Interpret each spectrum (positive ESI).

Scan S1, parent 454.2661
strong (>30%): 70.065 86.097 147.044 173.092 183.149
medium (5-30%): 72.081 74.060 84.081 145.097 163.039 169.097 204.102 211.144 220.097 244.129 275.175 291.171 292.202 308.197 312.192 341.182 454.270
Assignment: Ion C21H36N5O6+, likely [M+H]+ of C21H35N5O6; structure open. Estimated probability 0.76. It comes off at 2.6 min.
Peaks: 70.065 C4H8N+; 72.081 C4H10N+; 74.060 C3H8NO+; 84.081 C5H10N+; 86.097 C5H12N+; 145.097 C6H13N2O2+; 147.044 C9H7O2+; 163.039 C9H7O3+; 169.097 C8H13N2O2+; 173.092 C7H13N2O3+; 183.149 C10H19N2O+; 204.102 C12H14NO2+; 211.144 C11H19N2O2+; 220.097 C12H14NO3+; 244.129 C10H18N3O4+; 275.175 C16H23N2O2+; 291.171 C16H23N2O3+; 292.202 C16H26N3O2+; 308.197 C16H26N3O3+; 312.192 C15H26N3O4+; 341.182 C15H25N4O5+; 454.270 C21H36N5O6+ precursor
Chance of each structure for C21H35N5O6 [M+H]+: CCC(C)C(N)C(=O)N1CCCC1C(=O)NCC(=O)N1CCCC1C(=O)NC(C)C(=O)O, p=7%; CC(N)C(=O)N1CCCC1C(=O)NC(C)C(=O)N1CCCC1C(=O)NC(C(=O)O)C(C)C, p=3%; none of these, p=90%

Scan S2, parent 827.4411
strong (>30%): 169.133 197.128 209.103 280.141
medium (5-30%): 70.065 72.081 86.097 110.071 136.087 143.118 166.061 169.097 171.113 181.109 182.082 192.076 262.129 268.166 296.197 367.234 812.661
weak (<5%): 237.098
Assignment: Fragments with one fitting formula: 171.113 C8H15N2O2+, 169.133 C9H17N2O+, 169.097 C8H13N2O2+, 143.118 C7H15N2O+, 136.087 C7H10N3+, 110.071 C5H8N3+, 86.097 C5H12N+, 72.081 C4H10N+, 70.065 C4H8N+. It comes off at 2.6 min.

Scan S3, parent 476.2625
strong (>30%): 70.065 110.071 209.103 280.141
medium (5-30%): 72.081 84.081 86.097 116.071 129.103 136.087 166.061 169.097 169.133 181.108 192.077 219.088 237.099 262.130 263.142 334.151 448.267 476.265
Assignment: Ion C22H34N7O5+, likely [M+H]+ of C22H33N7O5; structure open. Class: Carboxylic acids and derivatives. Estimated probability 0.85. It comes off at 2.6 min.
Peaks: 70.065 C4H8N+; 72.081 C4H10N+; 84.081 C5H10N+; 86.097 C5H12N+; 110.071 C5H8N3+; 116.071 C5H10NO2+; 129.103 C6H13N2O+; 136.087 C7H10N3+; 166.061 C7H8N3O2+; 169.097 C8H13N2O2+; 169.133 C9H17N2O+; 181.108 C8H13N4O+; 192.077 C9H10N3O2+; 209.103 C9H13N4O2+; 219.088 C10H11N4O2+; 237.099 C10H13N4O3+; 262.130 C12H16N5O2+; 280.141 C12H18N5O3+; 334.151 C15H20N5O4+; 448.267 C21H34N7O4+; 476.265 C22H34N7O5+ precursor
Chance of each structure for C22H33N7O5 [M+H]+: CC1NC(=O)C(Cc2cnc[nH]2)NC(=O)CN(C)C(=O)C(C(C)C)NC(=O)C2CCCN2C1=O (in silico), p=7%; CC1NC(=O)C(C(C)C)NC(=O)C2CCCN2C(=O)C(C)NC(=O)C(Cc2cnc[nH]2)NC1=O (in silico), p=4%; none of these, p=89%

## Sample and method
Source given for the study: environmental samples
Instrument: Q Exactive
Study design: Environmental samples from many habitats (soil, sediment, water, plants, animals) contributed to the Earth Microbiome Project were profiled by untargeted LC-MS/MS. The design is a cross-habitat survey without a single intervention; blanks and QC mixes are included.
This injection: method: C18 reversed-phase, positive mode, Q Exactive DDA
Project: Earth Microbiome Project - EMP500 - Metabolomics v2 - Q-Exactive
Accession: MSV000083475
